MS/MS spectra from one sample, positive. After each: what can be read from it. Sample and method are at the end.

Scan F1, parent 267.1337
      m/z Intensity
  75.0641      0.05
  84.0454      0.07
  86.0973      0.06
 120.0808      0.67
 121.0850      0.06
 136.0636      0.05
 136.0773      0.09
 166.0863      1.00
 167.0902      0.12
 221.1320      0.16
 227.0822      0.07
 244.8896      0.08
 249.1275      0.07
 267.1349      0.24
Likely H-Thr-Phe-OH, CC(O)C(N)C(=O)NC(Cc1ccccc1)C(=O)O or a close isomer (C13H18N2O4, [M+H]+). Class: Carboxylic acids and derivatives. Retention 1.1 min.
Structure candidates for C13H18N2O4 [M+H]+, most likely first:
- 0.83 H-Thr-Phe-OH, CC(O)C(N)C(=O)NC(Cc1ccccc1)C(=O)O
- 0.17 other

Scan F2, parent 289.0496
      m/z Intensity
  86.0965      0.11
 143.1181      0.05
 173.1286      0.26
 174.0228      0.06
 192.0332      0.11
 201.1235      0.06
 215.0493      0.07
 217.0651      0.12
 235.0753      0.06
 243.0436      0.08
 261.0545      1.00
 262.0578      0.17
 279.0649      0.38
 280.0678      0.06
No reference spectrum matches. No confident formula. Losses from the precursor: CO to 261.0545. Fragments with one fitting formula: 86.0965 C5H12N+. Retention 1.1 min.

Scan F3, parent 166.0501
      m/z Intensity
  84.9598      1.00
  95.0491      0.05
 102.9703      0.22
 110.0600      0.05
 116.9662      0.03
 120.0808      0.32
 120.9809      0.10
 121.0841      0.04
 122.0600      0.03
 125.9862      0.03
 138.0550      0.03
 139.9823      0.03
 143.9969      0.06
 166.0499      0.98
The ion is C8H8NO3+. This scan alone may not settle the call. Some main peaks are unassigned, so the spectrum may be mixed. Retention 1.0 min.

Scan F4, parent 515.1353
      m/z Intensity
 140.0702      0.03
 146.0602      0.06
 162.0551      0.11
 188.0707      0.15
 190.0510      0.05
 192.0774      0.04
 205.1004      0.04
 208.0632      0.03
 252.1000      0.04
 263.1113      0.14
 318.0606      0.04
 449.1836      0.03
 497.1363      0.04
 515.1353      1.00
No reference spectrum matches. No confident formula. Retention 1.1 min.

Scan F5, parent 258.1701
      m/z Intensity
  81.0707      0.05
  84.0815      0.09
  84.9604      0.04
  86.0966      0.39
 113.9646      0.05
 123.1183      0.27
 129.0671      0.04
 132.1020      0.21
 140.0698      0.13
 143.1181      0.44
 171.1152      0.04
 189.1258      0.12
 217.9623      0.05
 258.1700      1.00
The ion is C13H24NO4+. This scan alone may not settle the call. Retention 1.0 min.

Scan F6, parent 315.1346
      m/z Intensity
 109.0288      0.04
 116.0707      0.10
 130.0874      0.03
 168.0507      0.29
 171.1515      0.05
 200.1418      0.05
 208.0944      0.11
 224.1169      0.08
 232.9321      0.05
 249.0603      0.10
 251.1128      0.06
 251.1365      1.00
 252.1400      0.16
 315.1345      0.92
Ion C12H24N2NaO4S+, likely [M+Na]+ of C12H24N2O4S; structure open. Class: Carboxylic acids and derivatives. Another ion of the same compound would help confirm this. Retention 1.0 min.

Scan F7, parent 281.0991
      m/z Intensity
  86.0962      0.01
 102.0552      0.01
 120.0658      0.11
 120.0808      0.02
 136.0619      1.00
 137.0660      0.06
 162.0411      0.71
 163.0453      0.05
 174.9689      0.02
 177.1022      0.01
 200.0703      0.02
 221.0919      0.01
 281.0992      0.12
Fragment formulas: 162.0411 C6H4N5O+, 136.0619 C5H6N5+. Tentatively 3-hydroxy-2-(7H-purin-6-ylcarbamoylamino)butanoic acid, CC(O)C(NC(=O)Nc1ncnc2nc[nH]c12)C(=O)O (C10H12N6O4, [M+H]+). Retention 1.0 min.
Structure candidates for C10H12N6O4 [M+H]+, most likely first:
- 0.66 3-hydroxy-2-(7H-purin-6-ylcarbamoylamino)butanoic acid, CC(O)C(NC(=O)Nc1ncnc2nc[nH]c12)C(=O)O
- 0.34 other

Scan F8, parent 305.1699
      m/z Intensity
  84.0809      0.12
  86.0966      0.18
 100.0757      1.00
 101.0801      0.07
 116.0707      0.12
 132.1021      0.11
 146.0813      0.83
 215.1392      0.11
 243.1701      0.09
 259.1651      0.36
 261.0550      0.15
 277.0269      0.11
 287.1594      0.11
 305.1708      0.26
Ion C13H25N2O6+, likely [M+H]+ of C13H24N2O6; structure open. Retention 1.1 min.

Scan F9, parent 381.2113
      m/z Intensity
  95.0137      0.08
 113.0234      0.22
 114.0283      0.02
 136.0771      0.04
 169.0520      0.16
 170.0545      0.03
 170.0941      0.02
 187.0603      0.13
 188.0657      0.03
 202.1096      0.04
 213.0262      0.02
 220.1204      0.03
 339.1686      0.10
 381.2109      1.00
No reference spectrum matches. No confident formula. Fragments with one fitting formula: 113.0234 C5H5O3+, 95.0137 C5H3O2+. Retention 0.9 min.

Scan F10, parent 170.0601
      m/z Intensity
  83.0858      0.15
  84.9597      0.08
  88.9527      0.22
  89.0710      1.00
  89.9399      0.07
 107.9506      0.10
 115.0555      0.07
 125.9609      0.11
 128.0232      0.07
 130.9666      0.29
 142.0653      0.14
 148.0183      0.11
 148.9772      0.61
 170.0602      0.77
Ion formula probably C11H8NO+. Another ion of the same compound would help confirm this. Some main peaks are unassigned, so the spectrum may be mixed. Retention 1.1 min.

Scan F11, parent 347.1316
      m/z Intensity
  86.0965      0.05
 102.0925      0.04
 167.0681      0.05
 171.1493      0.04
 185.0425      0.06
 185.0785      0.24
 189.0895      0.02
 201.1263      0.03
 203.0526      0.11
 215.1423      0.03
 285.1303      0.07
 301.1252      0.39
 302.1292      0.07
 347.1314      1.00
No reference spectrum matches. No confident formula. Losses from the precursor: CH2O2 to 301.1252, C6H10O5 to 185.0785, C6H12O6 to 167.0681. Fragments with one fitting formula: 86.0965 C5H12N+. Retention 1.0 min.

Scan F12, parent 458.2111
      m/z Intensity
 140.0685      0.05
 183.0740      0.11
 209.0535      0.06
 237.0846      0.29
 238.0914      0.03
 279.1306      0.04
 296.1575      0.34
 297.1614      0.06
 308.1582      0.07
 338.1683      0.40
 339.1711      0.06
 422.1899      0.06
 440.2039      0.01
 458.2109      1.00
Assigned ions: 338.1683 C14H25N3NaO5+, 296.1575 C12H23N3NaO4+, 237.0846 C9H14N2NaO4+. Ion formula probably C18H33N3NaO9+. Retention 1.0 min.

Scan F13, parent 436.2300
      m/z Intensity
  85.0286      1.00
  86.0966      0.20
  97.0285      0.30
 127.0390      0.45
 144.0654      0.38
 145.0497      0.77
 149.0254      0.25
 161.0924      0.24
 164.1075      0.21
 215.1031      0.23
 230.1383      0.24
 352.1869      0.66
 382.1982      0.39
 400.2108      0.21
Ion C18H34N3O9+, likely [M+H]+ of C18H33N3O9; structure open. This scan alone may not settle the call. Retention 1.0 min.

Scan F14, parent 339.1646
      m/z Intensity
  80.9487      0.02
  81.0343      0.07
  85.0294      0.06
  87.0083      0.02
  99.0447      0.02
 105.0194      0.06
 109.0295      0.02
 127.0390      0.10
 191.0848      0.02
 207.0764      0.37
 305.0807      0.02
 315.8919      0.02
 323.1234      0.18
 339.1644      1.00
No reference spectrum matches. No confident formula. Fragments with one fitting formula: 99.0447 C5H7O2+, 87.0083 C3H3O3+, 85.0294 C4H5O2+, 81.0343 C5H5O+. Retention 0.9 min.

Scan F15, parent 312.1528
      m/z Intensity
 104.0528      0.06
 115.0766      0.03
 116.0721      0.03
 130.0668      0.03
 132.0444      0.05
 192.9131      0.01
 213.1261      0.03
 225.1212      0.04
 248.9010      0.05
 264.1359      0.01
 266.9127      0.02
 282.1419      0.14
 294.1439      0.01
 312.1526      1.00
Ion formula probably C12H23N3NaO5+. This scan alone may not settle the call. Retention 1.1 min.

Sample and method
Source: Zea mays
Mass spectrometer: Q-Exactive
Preparation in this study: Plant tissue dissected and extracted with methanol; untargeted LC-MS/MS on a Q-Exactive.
Treatment: untreated control
Material: corn plant tissue
Extract: methanol
Title: Corn-Bacillus Interaction V
